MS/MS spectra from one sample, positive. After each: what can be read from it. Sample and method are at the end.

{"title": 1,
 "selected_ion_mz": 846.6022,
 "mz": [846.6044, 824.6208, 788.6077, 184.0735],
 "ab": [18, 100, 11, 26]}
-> Composition C47H86NNaO8P+; not identified further. Another ion of the same compound would help confirm this. Much of the strong signal is not assigned to this ion. RT 7.1 min.

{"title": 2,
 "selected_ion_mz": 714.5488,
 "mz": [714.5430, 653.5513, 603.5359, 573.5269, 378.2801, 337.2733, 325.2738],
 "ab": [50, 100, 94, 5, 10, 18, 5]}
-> Ion formula probably C40H77NO7P+. This scan alone may not settle the call. (p = 0.69). RT 7.0 min.

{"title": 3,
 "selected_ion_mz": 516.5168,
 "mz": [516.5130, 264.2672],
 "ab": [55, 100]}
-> Ion formula probably C35H66NO+. This scan alone may not settle the call. RT 7.1 min.

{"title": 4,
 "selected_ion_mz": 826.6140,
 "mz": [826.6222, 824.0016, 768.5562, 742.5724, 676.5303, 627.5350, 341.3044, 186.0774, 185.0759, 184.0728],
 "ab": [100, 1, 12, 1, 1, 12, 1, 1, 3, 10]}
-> Ion formula probably C47H87NO8P+. RT 7.0 min.

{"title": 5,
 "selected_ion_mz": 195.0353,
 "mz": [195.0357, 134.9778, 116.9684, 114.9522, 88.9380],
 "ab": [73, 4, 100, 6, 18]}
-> Reads as inorganic or metal-containing ion. (p = 0.80). RT 7.1 min.

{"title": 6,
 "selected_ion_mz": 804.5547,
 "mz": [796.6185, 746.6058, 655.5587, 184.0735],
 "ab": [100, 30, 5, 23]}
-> Ion formula probably C46H79NO8P+. Much of the strong signal is not assigned to this ion. RT 7.1 min.

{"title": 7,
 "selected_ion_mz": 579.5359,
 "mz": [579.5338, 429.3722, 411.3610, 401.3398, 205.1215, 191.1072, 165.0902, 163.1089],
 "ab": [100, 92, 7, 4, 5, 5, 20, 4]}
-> Ranked ion formulas (unconfirmed): C37H71O4+ 0.30. RT 6.9 min.

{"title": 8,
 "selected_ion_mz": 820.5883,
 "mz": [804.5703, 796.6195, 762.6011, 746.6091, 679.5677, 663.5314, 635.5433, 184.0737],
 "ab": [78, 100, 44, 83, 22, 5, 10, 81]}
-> Mass differences fit C2H8NO4P to 679.5677. Ion formula probably C47H83NO8P+. RT 7.1 min.

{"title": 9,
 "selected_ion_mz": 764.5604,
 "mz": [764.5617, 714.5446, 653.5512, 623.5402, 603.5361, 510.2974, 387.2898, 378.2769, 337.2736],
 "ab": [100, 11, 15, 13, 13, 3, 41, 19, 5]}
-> Mass differences fit C2H8NO4P to 623.5402. Assigned ions: 653.5512 C43H73O4+, 387.2898 C25H39O3+, 378.2769 C19H41NO4P+. Ion formula probably C44H79NO7P+. RT 7.0 min.

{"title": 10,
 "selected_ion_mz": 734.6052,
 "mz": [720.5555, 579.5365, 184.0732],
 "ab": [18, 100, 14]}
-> Ion formula probably C41H85NO7P+. This scan alone may not settle the call. (p = 0.69). RT 7.3 min.

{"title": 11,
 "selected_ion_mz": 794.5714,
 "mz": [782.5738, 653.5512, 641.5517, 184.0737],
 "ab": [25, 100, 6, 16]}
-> Mass differences fit C2H8NO4P to 653.5512. Ion formula probably C45H81NO8P+. Class: Glycerophospholipids. (p = 0.89). RT 7.1 min.

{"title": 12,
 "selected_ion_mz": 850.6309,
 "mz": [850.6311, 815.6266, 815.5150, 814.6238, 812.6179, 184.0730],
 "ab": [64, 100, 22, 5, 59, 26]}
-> Ion formula probably C49H89NO8P+. This scan alone may not settle the call. RT 7.2 min.

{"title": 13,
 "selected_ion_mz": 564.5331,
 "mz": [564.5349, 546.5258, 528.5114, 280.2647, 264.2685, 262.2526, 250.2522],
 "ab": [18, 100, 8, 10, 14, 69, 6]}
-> Tentatively the lipid Cer 36:2;O2 (C36H69NO3, [M+H]+). (p = 0.58). RT 7.0 min.

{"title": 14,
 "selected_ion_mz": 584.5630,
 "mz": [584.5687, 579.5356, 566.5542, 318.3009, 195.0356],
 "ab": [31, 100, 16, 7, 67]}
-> Mass differences fit H2O to 566.5542. Ion formula probably C36H74NO4+. Much of the strong signal is not assigned to this ion. RT 7.1 min.

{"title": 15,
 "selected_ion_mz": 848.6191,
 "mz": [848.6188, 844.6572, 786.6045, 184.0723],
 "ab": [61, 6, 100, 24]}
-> Ion formula probably C49H87NO8P+. RT 7.0 min.

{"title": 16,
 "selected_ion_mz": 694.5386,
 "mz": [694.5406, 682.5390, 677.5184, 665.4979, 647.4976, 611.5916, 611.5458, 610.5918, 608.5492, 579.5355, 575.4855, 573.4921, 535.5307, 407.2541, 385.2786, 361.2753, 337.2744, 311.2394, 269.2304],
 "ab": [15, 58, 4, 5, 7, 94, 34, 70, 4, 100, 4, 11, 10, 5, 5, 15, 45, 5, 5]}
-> Ion formula probably C37H77NO8P+. RT 7.1 min.

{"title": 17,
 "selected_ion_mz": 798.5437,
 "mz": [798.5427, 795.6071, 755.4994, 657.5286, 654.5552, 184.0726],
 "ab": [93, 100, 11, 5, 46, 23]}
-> Ion formula probably C47H77NO7P+. This scan alone may not settle the call. RT 7.2 min.

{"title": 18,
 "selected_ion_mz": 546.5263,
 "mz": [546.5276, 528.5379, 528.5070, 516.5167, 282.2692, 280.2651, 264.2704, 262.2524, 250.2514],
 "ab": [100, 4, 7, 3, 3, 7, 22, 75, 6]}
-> Tentatively the lipid Cer 36:2;O2 (C36H69NO3, [M+H-H2O]+). Another ion of the same compound would help confirm this. (p = 0.55). RT 7.0 min.

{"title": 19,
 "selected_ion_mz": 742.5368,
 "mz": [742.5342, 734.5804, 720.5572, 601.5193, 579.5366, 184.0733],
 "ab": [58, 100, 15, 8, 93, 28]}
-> Ion formula probably C39H78NNaO8P+. Class: Glycerophospholipids. This scan alone may not settle the call. (p = 0.75). RT 7.3 min.

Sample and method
Source: Rattus norvegicus
Study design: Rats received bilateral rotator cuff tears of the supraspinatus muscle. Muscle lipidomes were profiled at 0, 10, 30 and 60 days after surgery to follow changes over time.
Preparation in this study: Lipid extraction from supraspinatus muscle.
Material: supraspinatus muscle
Setting: right shoulder
Time: 30 days after surgery
Health: rotator cuff tear
Dataset: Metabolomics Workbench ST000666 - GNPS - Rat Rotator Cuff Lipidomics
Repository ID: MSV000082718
